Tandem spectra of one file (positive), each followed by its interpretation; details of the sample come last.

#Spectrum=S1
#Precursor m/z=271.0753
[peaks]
140.0163; 1000 <C6H6NOS+>,
141.0192; 61,
142.0124; 26,
149.0038; 23,
152.0717; 11,
166.0323; 124 <C8H8NOS+>,
167.0362; 15,
182.0270; 855 <C8H8NO2S+ (piece *Sc1cc(NC(C)=O)ccc1O)>,
183.0306; 82,
184.0233; 20,
190.0311; 14,
208.0431; 359 <C10H10NO2S+>,
209.0459; 35,
225.0687; 162 <C10H13N2O2S+>,
226.0729; 28,
229.0619; 19,
254.0482; 187 <C11H12NO4S+>,
255.0506; 23,
271.0751; 444 <C11H15N2O4S+ (precursor)>
Interpretation: [M+H]+ of C11H14N2O4S, probably 3-(Cystein-S-yl)paracetamol, CC(=O)Nc1ccc(O)c(SCC(N)C(=O)O)c1. Likely class: Carboxylic acids and derivatives. Confidence 0.76. Elutes at 32 s.
Possible structures for C11H14N2O4S [M+H]+ (probability): 3-(Cystein-S-yl)paracetamol, CC(=O)Nc1ccc(O)c(SCC(N)C(=O)O)c1: 0.76 | other: 0.24

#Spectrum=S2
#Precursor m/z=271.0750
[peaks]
140.0163; 1000 <C6H6NOS+>,
141.0187; 95,
142.0118; 29,
149.0064; 18,
152.0708; 15,
166.0322; 124 <C8H8NOS+>,
167.0336; 14,
182.0269; 760 <C8H8NO2S+ (piece *Sc1cc(NC(C)=O)ccc1O)>,
183.0304; 89,
183.0579; 11,
184.0228; 17,
190.0324; 16,
208.0422; 326 <C10H10NO2S+>,
209.0457; 42,
225.0690; 189 <C10H13N2O2S+>,
226.0755; 25,
229.0648; 16,
254.0485; 125 <C11H12NO4S+>,
255.0488; 26,
271.0748; 471 <C11H15N2O4S+ (precursor)>
Interpretation: [M+H]+ of C11H14N2O4S, probably 3-(Cystein-S-yl)paracetamol, CC(=O)Nc1ccc(O)c(SCC(N)C(=O)O)c1. Likely class: Carboxylic acids and derivatives. Confidence 0.76. Elutes at 34 s.
Possible structures for C11H14N2O4S [M+H]+ (probability): 3-(Cystein-S-yl)paracetamol, CC(=O)Nc1ccc(O)c(SCC(N)C(=O)O)c1: 0.76 | other: 0.24

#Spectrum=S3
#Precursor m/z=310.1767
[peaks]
97.0653; 20,
98.0601; 66 <C5H8NO+>,
116.0707; 113 <C5H10NO2+>,
126.0595; 111,
127.0586; 28,
151.1299; 22,
161.0872; 20,
167.0830; 28,
167.1157; 30,
168.1223; 19,
190.0095; 20,
192.0710; 20,
195.1154; 145,
196.1156; 25,
212.8151; 19,
213.0613; 22,
213.1242; 709 <C10H17N2O3+>,
214.1290; 94,
226.0365; 52,
231.0383; 22,
248.0396; 34,
258.0210; 20,
265.2497; 22,
269.9756; 21,
287.9776; 29,
291.9852; 23,
305.9998; 82,
310.1761; 1000 <C15H24N3O4+ (precursor)>
Interpretation: Ion C15H24N3O4+, likely [M+H]+ of C15H23N3O4; structure open. A better scan would help confirm this. Confidence 0.70. Elutes at 34 s.
Possible structures for C15H23N3O4 [M+H]+ (probability): Pro-Pro-Pro, O=C(O)C1CCCN1C(=O)C1CCCN1C(=O)C1CCCN1: 0.14 | other: 0.86

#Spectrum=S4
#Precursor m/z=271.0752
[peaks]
140.0162; 1000 <C6H6NOS+>,
141.0193; 56,
142.0117; 27,
149.0066; 26,
152.0728; 12,
166.0311; 129 <C8H8NOS+>,
167.0130; 11,
182.0270; 559 <C8H8NO2S+ (piece *Sc1cc(NC(C)=O)ccc1O)>,
183.0294; 82,
184.0258; 18,
208.0433; 271 <C10H10NO2S+>,
209.0454; 29,
210.0394; 11,
225.0694; 94 <C10H13N2O2S+>,
226.0758; 13,
227.0652; 10,
254.0481; 109 <C11H12NO4S+>,
255.0513; 26,
271.0759; 297 <C11H15N2O4S+ (precursor)>
Interpretation: [M+H]+ of C11H14N2O4S, probably 3-(Cystein-S-yl)paracetamol, CC(=O)Nc1ccc(O)c(SCC(N)C(=O)O)c1. Likely class: Carboxylic acids and derivatives. Confidence 0.76. Elutes at 35 s.
Possible structures for C11H14N2O4S [M+H]+ (probability): 3-(Cystein-S-yl)paracetamol, CC(=O)Nc1ccc(O)c(SCC(N)C(=O)O)c1: 0.76 | other: 0.24

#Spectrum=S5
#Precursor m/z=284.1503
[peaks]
85.0934; 19,
102.0692; 21,
103.0560; 33,
121.0650; 587 <C8H9O+>,
122.0683; 60,
136.0618; 15,
138.0902; 16,
141.0905; 21,
146.0491; 28,
146.0816; 88 <C6H12NO3+>,
147.0973; 16,
150.0913; 24,
158.0598; 21,
163.1527; 18,
164.0382; 18,
181.1602; 16,
184.0439; 16,
196.0400; 41,
204.0242; 16,
224.0675; 27,
239.0778; 30,
240.0709; 16,
248.1258; 19,
252.9407; 20,
266.1391; 1000 <C14H20NO4+>,
267.1438; 189,
268.1427; 28,
284.1494; 239 <C14H22NO5+ (precursor)>
Interpretation: Ion C14H22NO5+, likely [M+H]+ of C14H21NO5; structure open. Confidence 0.89. Elutes at 35 s.

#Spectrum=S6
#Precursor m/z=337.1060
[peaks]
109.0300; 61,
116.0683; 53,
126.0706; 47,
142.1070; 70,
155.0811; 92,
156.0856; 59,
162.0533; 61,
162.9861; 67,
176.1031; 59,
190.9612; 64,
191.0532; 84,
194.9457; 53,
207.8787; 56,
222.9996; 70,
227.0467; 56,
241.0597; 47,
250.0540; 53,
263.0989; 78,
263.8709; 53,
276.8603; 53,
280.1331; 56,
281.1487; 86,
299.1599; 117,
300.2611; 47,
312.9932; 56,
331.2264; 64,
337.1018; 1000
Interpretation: Ion formula C18H18NaO5+; adduct and structure open. Another ion of the same compound would help confirm this. Elutes at 35 s.

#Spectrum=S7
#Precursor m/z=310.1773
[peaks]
84.0445; 13,
85.0329; 13,
98.0569; 16,
103.9564; 14,
116.0715; 57 <C5H10NO2+>,
126.0551; 57 <C6H8NO2+>,
148.0398; 12,
167.1211; 16,
168.1230; 16,
171.0663; 12,
173.0400; 16,
177.0561; 12,
195.1139; 67 <C10H15N2O2+>,
195.1809; 14,
197.1250; 13,
213.1235; 665 <C10H17N2O3+>,
214.1264; 43,
226.0354; 19,
246.1222; 14,
250.1069; 19,
280.0779; 10,
286.9675; 14,
287.9916; 21,
290.1099; 10,
293.1068; 14,
303.1805; 18,
305.9931; 22,
310.1772; 1000 <C15H24N3O4+ (precursor)>
Interpretation: Likely Pro-Pro-Pro, O=C(O)C1CCCN1C(=O)C1CCCN1C(=O)C1CCCN1 or a close isomer (C15H23N3O4, [M+H]+). Confidence 0.73. Elutes at 35 s.
Possible structures for C15H23N3O4 [M+H]+ (probability): Pro-Pro-Pro, O=C(O)C1CCCN1C(=O)C1CCCN1C(=O)C1CCCN1: 0.73 | other: 0.27

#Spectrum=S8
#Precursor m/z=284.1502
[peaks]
93.0744; 24,
98.1014; 27,
111.1134; 24,
121.0646; 661 <C8H9O+>,
122.0665; 35,
136.9480; 17,
146.0786; 52,
150.0856; 23,
156.0255; 23,
161.0140; 17,
164.0705; 26,
171.1372; 35,
179.0909; 20,
179.9950; 20,
180.1045; 21,
192.0849; 26,
196.0449; 131,
207.1211; 18,
225.1038; 18,
234.9597; 22,
236.1441; 20,
249.1371; 21,
265.2663; 26,
266.0773; 33,
266.1370; 1000 <C14H20NO4+>,
267.1442; 181,
268.1451; 66,
284.1495; 310 <C14H22NO5+ (precursor)>
Interpretation: Ion C14H22NO5+, likely [M+H]+ of C14H21NO5; structure open. A better scan would help confirm this. Confidence 0.78. Elutes at 35 s.
Possible structures for C14H21NO5 [M+H]+ (probability): 3,4,5,6-tetrahydroxy-2-(2-phenylethylamino)hexanal, O=CC(NCCc1ccccc1)C(O)C(O)C(O)CO: 0.10 | OCC1OC(O)(CNCCc2ccccc2)C(O)C1O (in silico): 0.04 | OC1COC(O)(CNCCc2ccccc2)C(O)C1O (in silico): 0.04 | other: 0.82

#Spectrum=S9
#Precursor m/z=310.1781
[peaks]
98.0606; 94 <C5H8NO+>,
116.0670; 28,
116.9245; 21,
126.0537; 51,
127.0541; 20,
141.0332; 17,
146.0988; 14,
147.1075; 16,
165.0939; 15,
166.0443; 19,
166.0706; 20,
167.1211; 19,
169.0773; 20,
169.1418; 20,
176.1119; 18,
184.0458; 20,
195.0884; 28,
195.1130; 111 <C10H15N2O2+>,
197.1264; 15,
213.0692; 17,
213.1236; 744 <C10H17N2O3+>,
214.1253; 71,
215.1271; 24,
234.9875; 15,
265.2539; 19,
299.6749; 18,
305.9926; 32,
310.1768; 1000 <C15H24N3O4+ (precursor)>
Interpretation: Likely Pro-Pro-Pro, O=C(O)C1CCCN1C(=O)C1CCCN1C(=O)C1CCCN1 or a close isomer (C15H23N3O4, [M+H]+). Confidence 0.73. Elutes at 36 s.
Possible structures for C15H23N3O4 [M+H]+ (probability): Pro-Pro-Pro, O=C(O)C1CCCN1C(=O)C1CCCN1C(=O)C1CCCN1: 0.73 | other: 0.27

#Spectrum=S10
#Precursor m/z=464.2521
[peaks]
116.0693; 68,
127.0855; 600,
129.0959; 56,
155.0806; 457,
156.0813; 59,
182.0682; 61 <C6H8N5O2+>,
182.0854; 61,
195.1131; 112 <C10H15N2O2+>,
213.1219; 269,
213.1771; 68,
214.1393; 56,
243.1138; 61 <C14H15N2O2+>,
252.1355; 227 <C12H18N3O3+>,
258.0142; 56,
263.0825; 59,
285.9380; 68,
310.1788; 459,
311.0211; 61,
311.1838; 68,
312.1848; 134,
337.9696; 56,
337.9967; 63,
350.1663; 77,
385.9156; 63,
423.1273; 59,
425.0936; 84,
425.2272; 63,
464.2484; 1000 <C22H34N5O6+ (precursor)>
Interpretation: Ion formula probably C22H34N5O6+. Confidence 0.56. Elutes at 37 s.
Possible structures for C22H33N5O6 [M+H]+ (probability): NCC(=O)N1CCCC1C(=O)N1CCCC1C(=O)N1CCCC1C(=O)N1CCCC1C(=O)O: 0.39 | other: 0.61

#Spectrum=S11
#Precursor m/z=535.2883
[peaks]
126.0549; 88 <C6H8NO2+>,
153.0891; 91,
195.1126; 177 <C10H15N2O2+>,
198.1272; 82 <C14H16N+>,
199.1326; 160 <C11H19O3+>,
208.1043; 141 <C5H14N5O4+>,
209.0914; 157 <C10H13N2O3+>,
213.1237; 575 <C10H17N2O3+>,
221.0468; 141,
259.0280; 118,
282.0116; 91,
284.1488; 101,
287.1331; 91,
306.1411; 209 <C10H20N5O6+>,
310.1784; 974,
311.1776; 147,
337.1916; 95 <C21H25N2O2+>,
375.2108; 91 <C17H31N2O7+>,
396.9488; 95,
408.1434; 85,
409.9365; 88,
453.1097; 82,
459.5233; 131,
461.1457; 85,
517.2242; 111,
517.2774; 216 <C25H37N6O6+>,
518.2654; 124 <C25H36N5O7+>,
535.2857; 1000 <C25H39N6O7+ (precursor)>
Interpretation: Ion formula probably C25H39N6O7+. Confidence 0.55. Elutes at 38 s.

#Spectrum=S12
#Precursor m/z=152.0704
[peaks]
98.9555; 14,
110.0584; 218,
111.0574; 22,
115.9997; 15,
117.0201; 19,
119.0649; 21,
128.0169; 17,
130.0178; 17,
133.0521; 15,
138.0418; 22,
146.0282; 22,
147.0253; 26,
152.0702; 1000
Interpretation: Ion formula C8H10NO2+; adduct and structure open. Elutes at 41 s.

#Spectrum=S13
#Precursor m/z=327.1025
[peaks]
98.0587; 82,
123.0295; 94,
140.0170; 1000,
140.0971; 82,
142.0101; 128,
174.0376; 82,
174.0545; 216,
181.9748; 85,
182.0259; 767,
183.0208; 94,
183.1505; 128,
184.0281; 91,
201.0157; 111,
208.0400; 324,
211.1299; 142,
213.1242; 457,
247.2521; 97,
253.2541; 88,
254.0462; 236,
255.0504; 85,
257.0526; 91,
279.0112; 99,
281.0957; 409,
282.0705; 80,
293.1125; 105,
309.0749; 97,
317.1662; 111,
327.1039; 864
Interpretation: Losses from the precursor: CH2O2 to 281.0957. Ranked ion formulas (unconfirmed): C14H19N2O5S+, score 0.24. Elutes at 44 s.

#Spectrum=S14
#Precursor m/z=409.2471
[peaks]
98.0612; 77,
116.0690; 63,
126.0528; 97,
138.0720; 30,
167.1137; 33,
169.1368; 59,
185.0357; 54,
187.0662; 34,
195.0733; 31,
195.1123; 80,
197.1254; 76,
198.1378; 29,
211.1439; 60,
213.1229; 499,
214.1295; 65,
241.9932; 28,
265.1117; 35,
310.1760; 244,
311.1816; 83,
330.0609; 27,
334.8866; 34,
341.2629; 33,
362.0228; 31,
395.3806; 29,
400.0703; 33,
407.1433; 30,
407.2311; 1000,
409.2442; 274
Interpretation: Ion C20H33N4O5+, likely [M+H]+ of C20H32N4O5; structure open. Elutes at 46 s.

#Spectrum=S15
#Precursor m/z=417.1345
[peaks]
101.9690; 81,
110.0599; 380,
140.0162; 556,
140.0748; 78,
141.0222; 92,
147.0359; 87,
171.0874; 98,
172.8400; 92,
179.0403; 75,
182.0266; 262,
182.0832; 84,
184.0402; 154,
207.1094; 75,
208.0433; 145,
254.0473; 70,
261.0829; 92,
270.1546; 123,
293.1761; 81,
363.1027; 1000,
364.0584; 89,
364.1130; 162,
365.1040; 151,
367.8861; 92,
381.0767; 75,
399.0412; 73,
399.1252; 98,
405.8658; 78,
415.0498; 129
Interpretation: Losses from the precursor: 3 H2O to 363.1027. Elutes at 47 s.

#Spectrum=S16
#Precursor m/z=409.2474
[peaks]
98.0576; 99,
126.0549; 147 <C6H8NO2+>,
131.0011; 37,
149.0165; 37,
154.9431; 49,
156.0821; 41 <C11H10N+>,
167.1238; 44,
169.1343; 159 <C9H17N2O+>,
178.9970; 48,
195.1129; 127 <C10H15N2O2+>,
197.1266; 288,
213.1254; 956,
226.0399; 42,
237.0481; 41,
252.0616; 57 <C10H10N3O5+>,
256.9770; 37,
260.0576; 51,
273.9178; 46,
308.1981; 37,
310.1765; 729 <C15H24N3O4+>,
331.1992; 83 <C14H27N4O5+>,
339.2259; 69 <C18H31N2O4+>,
341.2392; 88,
341.9753; 41,
383.9752; 39,
393.1380; 44,
407.2317; 1000,
409.2431; 435 <C20H33N4O5+ (precursor)>
Interpretation: Ion C20H33N4O5+, likely [M+H]+ of C20H32N4O5; structure open. Likely class: Polypeptides. Confidence 0.97. Elutes at 47 s.
Possible structures for C20H32N4O5 [M+H]+ (probability): CC(C)C(N)C(=O)N1CCCC1C(=O)N1CCCC1C(=O)N1CCCC1C(=O)O (in silico): 0.18 | other: 0.82

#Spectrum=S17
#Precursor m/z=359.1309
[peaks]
83.0433; 67,
83.0845; 1000 <C6H11+>,
110.0768; 75,
121.0259; 65,
126.0240; 58,
135.9340; 58,
151.1474; 79 <C11H19+>,
154.0361; 60 <C4H12NOS2+>,
170.0261; 166 <C7H8NO2S+>,
178.1236; 60 <C11H16NO+>,
180.0678; 91 <C6H14NO3S+>,
182.0554; 77,
192.8823; 62,
199.0277; 60 <C5H11O6S+>,
200.0838; 60,
213.9744; 55,
253.9971; 89,
261.1541; 58,
265.0632; 65,
267.1189; 72 <C10H23N2O2S2+>,
270.9160; 84,
275.1794; 67,
293.0298; 111,
309.0065; 58,
311.0355; 255,
314.0682; 72,
337.2320; 77,
356.0842; 62
Interpretation: Ion formula probably C12H27N2O6S2+. Another ion of the same compound would help confirm this. Confidence 0.50. Elutes at 52 s.

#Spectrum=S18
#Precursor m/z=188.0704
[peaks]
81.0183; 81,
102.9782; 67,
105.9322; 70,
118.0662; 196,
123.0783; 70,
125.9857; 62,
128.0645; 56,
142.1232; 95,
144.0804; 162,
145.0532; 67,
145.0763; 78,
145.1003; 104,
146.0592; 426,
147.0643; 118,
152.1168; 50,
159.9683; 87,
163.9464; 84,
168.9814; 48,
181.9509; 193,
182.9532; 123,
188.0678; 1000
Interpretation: Losses from the precursor: C2H2O to 146.0592, CO2 to 144.0804. Small ions: 118.0662 C8H8N+. Elutes at 52 s.

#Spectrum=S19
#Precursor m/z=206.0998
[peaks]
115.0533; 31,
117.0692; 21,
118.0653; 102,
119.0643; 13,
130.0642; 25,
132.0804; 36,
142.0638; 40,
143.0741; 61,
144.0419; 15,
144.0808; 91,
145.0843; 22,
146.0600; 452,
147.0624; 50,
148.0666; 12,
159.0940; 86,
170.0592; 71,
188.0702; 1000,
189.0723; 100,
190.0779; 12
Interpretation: Small ions: 144.0808 C10H10N+, 118.0653 C8H8N+. Elutes at 54 s.

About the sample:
Organism: Homo sapiens
Mass spectrometer: impact
Study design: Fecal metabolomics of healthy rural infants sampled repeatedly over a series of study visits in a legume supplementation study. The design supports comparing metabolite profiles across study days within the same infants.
Sample: material: feces; time: day 12; method: C18 reverse phase, ESI positive, Maxis Impact HD; clinical group: healthy; extract: ethanol-water (9:1)
Dataset: Malawi Legume Study
Keywords: Stool, metabolomics
Accession: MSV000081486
